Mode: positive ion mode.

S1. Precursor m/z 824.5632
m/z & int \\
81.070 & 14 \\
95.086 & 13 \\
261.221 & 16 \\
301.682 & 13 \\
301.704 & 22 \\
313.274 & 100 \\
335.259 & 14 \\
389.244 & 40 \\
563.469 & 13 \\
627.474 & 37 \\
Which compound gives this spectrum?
By mass alone: 95.086 C7H11+, 81.070 C6H9+. Observed at 13.7 min.

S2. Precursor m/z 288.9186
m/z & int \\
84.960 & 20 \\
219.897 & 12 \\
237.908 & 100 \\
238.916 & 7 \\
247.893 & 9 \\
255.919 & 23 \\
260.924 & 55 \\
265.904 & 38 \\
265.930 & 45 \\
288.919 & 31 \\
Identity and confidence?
Likely inorganic or metal-containing ion. Confidence 0.80. Observed at 14.2 min.

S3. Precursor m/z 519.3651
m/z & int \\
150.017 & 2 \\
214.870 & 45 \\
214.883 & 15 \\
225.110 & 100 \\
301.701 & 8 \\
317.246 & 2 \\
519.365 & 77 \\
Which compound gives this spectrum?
Ion C29H52NaO6+, likely [M+Na]+ of C29H52O6; structure open. A better scan would help confirm this. Confidence 0.89. Observed at 12.3 min.
Annotated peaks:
m/z 225.110 C10H18NaO4+
m/z 519.365 C29H52NaO6+ precursor

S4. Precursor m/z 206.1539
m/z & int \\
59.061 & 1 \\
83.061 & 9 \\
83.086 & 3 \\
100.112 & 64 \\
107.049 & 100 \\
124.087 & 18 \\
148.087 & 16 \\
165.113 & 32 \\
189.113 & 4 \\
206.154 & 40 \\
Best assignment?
Ion formula probably C13H20NO+. This spectrum alone may not be enough to confirm it. Confidence 0.84. Observed at 14.2 min.
Ranked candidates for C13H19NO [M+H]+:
2-[(cyclohexylamino)methyl]phenol, Oc1ccccc1CNC1CCCCC1 0.33
none of these 0.67
Annotated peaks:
m/z 100.112 C6H14N+
m/z 107.049 C7H7O+
m/z 206.154 C13H20NO+ precursor

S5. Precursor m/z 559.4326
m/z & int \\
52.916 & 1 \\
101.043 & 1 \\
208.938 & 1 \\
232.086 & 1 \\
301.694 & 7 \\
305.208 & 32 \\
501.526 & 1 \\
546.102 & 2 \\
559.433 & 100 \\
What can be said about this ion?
Ion C33H60NaO5+, likely [M+Na]+ of C33H60O5; structure open. This ion alone may not settle the call. Confidence 0.70. Observed at 14.1 min.
Annotated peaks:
m/z 305.208 C17H30NaO3+
m/z 559.433 C33H60NaO5+ precursor

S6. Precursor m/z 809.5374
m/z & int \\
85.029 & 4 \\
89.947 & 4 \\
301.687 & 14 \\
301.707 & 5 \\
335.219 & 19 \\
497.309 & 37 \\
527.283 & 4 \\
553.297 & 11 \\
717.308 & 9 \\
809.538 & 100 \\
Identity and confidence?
By mass alone: 85.029 C4H5O2+. Observed at 12.8 min.

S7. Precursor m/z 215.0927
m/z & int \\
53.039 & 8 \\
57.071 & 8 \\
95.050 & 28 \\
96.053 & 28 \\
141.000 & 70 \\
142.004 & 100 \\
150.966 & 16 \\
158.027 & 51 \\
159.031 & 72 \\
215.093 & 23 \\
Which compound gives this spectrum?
Losses from the precursor: C4H8 to 159.031. By mass alone: 95.050 C6H7O+. Observed at 14.3 min.

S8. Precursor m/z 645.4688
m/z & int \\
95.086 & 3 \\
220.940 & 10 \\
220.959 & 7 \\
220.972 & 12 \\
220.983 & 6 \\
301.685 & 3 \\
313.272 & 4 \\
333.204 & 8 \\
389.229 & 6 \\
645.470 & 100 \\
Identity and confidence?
Ion formula probably C37H66NaO7+. A better scan would help confirm this. Observed at 12.9 min.

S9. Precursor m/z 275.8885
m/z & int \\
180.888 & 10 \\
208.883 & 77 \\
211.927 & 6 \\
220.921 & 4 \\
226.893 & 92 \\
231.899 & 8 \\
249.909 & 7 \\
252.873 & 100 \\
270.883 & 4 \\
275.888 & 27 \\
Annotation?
Likely inorganic or metal-containing ion. Confidence 0.80. Observed at 14.6 min.

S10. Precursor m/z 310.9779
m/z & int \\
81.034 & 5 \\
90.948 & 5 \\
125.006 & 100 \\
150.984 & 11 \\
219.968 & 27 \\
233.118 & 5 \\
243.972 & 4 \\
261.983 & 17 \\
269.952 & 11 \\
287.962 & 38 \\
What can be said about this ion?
Likely inorganic or metal-containing ion. Confidence 0.80. Observed at 15.0 min.

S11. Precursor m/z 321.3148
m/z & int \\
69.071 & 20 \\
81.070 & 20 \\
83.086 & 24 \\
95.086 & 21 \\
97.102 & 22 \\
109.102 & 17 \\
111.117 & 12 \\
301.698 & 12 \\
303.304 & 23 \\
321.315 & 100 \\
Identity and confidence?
Ion formula C22H41O+; adduct and structure open. A better scan would help confirm this. Confidence 0.98. Observed at 13.7 min.
Annotated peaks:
m/z 69.071 C5H9+
m/z 81.070 C6H9+
m/z 83.086 C6H11+
m/z 95.086 C7H11+
m/z 97.102 C7H13+
m/z 109.102 C8H13+
m/z 111.117 C8H15+
m/z 303.304 C22H39+
m/z 321.315 C22H41O+ precursor

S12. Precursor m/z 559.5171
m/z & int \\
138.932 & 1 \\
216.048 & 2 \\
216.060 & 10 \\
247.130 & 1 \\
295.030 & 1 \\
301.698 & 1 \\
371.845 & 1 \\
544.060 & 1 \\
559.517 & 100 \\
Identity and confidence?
Ion formula C34H68N2NaO2+; adduct and structure open. This ion alone may not settle the call. Observed at 12.6 min.

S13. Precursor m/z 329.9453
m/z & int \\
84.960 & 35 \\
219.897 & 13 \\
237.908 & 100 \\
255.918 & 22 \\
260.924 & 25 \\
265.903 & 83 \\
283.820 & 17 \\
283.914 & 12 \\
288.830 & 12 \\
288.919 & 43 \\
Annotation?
Likely inorganic or metal-containing ion. Confidence 0.80. Observed at 14.3 min.

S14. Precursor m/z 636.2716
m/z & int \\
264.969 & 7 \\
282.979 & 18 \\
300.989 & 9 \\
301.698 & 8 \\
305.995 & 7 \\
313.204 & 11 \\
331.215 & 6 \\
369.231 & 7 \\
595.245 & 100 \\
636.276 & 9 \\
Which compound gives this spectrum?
Candidate ion formulas, none certain: C32H41F3N3O5S+ (91% of fragment height). Observed at 14.3 min.

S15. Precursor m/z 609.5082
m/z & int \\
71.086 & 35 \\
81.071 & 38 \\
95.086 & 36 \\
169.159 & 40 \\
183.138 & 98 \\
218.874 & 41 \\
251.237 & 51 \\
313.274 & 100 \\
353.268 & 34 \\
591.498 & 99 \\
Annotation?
Ion C37H69O6+, likely [M+H]+ of C37H68O6; structure open. Confidence 0.93. Observed at 13.9 min.
Annotated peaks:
m/z 71.086 C5H11+
m/z 81.071 C6H9+
m/z 95.086 C7H11+
m/z 169.159 C11H21O+
m/z 183.138 C11H19O2+
m/z 251.237 C17H31O+
m/z 313.274 C19H37O3+
m/z 353.268 C21H37O4+
m/z 591.498 C37H67O5+

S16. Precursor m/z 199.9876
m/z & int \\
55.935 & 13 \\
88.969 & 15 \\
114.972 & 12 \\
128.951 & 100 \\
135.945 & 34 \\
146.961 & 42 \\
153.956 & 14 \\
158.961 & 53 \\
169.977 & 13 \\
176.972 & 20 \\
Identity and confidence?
Likely inorganic or metal-containing ion. Confidence 0.80. Observed at 14.2 min.

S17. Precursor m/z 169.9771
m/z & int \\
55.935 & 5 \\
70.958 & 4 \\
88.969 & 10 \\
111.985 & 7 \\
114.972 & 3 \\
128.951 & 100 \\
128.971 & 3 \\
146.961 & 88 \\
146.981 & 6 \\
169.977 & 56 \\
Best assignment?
Likely inorganic or metal-containing ion. Confidence 0.80. Observed at 14.2 min.

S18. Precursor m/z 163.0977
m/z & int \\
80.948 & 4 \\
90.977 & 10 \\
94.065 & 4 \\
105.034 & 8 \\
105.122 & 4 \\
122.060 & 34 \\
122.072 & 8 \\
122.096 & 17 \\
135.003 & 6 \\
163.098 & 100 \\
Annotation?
By mass alone: 122.096 C8H12N+, 122.072 C6H8N3+, 122.060 C7H8NO+, 94.065 C6H8N+. Observed at 12.8 min.

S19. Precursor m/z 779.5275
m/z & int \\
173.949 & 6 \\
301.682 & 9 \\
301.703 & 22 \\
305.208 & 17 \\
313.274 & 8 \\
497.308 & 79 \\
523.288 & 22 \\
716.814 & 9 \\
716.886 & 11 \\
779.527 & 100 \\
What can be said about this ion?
Not annotated. Observed at 13.4 min.

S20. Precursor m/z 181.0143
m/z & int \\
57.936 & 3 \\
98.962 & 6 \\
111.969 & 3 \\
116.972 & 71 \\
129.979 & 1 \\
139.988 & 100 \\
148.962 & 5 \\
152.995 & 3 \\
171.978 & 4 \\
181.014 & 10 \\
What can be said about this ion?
Likely inorganic or metal-containing ion. Confidence 0.80. Observed at 12.4 min.

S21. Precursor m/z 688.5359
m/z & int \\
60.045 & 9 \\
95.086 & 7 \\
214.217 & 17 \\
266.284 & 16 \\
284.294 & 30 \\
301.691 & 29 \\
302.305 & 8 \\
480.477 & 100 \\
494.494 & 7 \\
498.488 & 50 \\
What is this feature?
[M+H]+ of C38H73NO9; a weak lead is alpha-glucuronyl ceramide, CCCCCCCCCCCCCCCC(O)C(COC1OC(C(=O)O)C(O)C(O)C1O)NC(=O)CCCCCCCCCCCCC or something close to it. Confidence 0.52. Observed at 14.0 min.
Annotated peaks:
m/z 60.045 C2H6NO+
m/z 95.086 C7H11+
m/z 214.217 C13H28NO+
m/z 266.284 C18H36N+
m/z 284.294 C18H38NO+
m/z 480.477 C31H62NO2+
m/z 494.494 C32H64NO2+
m/z 498.488 C31H64NO3+

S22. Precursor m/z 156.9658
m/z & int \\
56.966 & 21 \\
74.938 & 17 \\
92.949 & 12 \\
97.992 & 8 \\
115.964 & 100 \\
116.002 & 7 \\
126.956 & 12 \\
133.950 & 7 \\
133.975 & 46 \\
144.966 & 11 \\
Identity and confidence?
Likely inorganic or metal-containing ion. Confidence 0.80. Observed at 14.9 min.

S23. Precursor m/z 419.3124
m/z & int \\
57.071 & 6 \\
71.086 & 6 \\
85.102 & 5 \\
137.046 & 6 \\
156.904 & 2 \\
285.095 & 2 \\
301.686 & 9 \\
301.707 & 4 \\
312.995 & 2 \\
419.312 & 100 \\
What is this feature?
By mass alone: 85.102 C6H13+, 71.086 C5H11+. Observed at 12.2 min.

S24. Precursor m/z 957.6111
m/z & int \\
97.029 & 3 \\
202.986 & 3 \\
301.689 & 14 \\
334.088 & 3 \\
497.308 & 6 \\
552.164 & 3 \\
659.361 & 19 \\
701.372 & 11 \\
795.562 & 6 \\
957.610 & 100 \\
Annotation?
Losses from the precursor: C6H10O5 to 795.562. By mass alone: 97.029 C5H5O2+. Observed at 13.8 min.

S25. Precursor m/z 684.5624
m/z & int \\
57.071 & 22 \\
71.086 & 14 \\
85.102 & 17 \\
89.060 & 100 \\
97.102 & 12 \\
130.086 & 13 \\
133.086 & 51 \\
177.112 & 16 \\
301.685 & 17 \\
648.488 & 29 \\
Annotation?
Ion C36H78NO10+, likely [M+NH4]+ of C36H74O10; structure open. Confidence 0.75. Observed at 13.3 min.
Ranked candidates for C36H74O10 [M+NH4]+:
CCCCCCCCCCCCCCCCCCOCCOCCOCCOCCOCCOCCOCCOCCOCCO 0.29
CCCCCCCCCCOCCOCCOCCOCCOCCOCCOCCOCCOCCOCCCCCCCC 0.09
none of these 0.62
Annotated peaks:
m/z 57.071 C4H9+
m/z 71.086 C5H11+
m/z 85.102 C6H13+
m/z 97.102 C7H13+

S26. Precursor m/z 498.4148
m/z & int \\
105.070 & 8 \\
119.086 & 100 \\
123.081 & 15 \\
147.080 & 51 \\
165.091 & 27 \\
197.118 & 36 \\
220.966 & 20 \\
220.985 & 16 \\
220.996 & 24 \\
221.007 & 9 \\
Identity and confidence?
Candidate ion formulas, none certain: C29H56NO5+ (51% of fragment height). If C29H56NO5+: fragment formulas: 197.118 C11H17O3+, 165.091 C10H13O2+, 147.080 C10H11O+, 123.081 C8H11O+, 119.086 C9H11+, 105.070 C8H9+. Observed at 13.3 min.

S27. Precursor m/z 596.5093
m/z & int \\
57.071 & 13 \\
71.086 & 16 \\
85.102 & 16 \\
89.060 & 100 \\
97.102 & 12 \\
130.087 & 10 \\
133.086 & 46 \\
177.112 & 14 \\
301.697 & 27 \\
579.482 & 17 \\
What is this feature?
[M+NH4]+ of C32H66O8; a weak lead is CCCCCCCCCCCCCCCCCCOCCOCCOCCOCCOCCOCCOCCO or something close to it. Confidence 0.56. Observed at 13.3 min.
Ranked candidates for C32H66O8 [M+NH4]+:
CCCCCCCCCCCCCCCCCCOCCOCCOCCOCCOCCOCCOCCO 0.56
none of these 0.44
Annotated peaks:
m/z 57.071 C4H9+
m/z 71.086 C5H11+
m/z 85.102 C6H13+
m/z 97.102 C7H13+

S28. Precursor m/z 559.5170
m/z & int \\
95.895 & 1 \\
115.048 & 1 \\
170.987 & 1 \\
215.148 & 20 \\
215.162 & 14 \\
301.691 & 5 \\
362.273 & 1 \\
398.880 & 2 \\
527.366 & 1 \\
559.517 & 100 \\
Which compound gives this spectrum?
Ion formula C34H68N2NaO2+; adduct and structure open. This ion alone may not settle the call. Observed at 13.9 min.

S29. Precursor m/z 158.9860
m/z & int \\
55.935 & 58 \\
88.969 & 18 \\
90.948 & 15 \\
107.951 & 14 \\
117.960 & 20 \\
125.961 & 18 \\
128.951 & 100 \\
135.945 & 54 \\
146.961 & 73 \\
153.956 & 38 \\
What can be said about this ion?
Likely inorganic or metal-containing ion. Confidence 0.80. Observed at 15.3 min.

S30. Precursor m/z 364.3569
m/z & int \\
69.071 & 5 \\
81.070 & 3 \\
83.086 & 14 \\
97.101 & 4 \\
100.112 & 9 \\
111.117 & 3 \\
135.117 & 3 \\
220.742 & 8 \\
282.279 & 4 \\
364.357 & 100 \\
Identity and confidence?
Ion C24H46NO+, likely [M+H]+ of C24H45NO; structure open. Confidence 0.70. Observed at 12.6 min.
Annotated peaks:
m/z 69.071 C5H9+
m/z 81.070 C6H9+
m/z 83.086 C6H11+
m/z 97.101 C7H13+
m/z 100.112 C6H14N+
m/z 111.117 C8H15+
m/z 135.117 C10H15+
m/z 282.279 C18H36NO+
m/z 364.357 C24H46NO+ precursor

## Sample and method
Organism listed for the study: Synechococcus and Environmental
Instrument: Q-Exactive HF
Preparation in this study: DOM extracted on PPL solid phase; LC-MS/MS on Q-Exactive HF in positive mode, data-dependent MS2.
Method: Q-Exactive HF, positive mode, MS2
Title: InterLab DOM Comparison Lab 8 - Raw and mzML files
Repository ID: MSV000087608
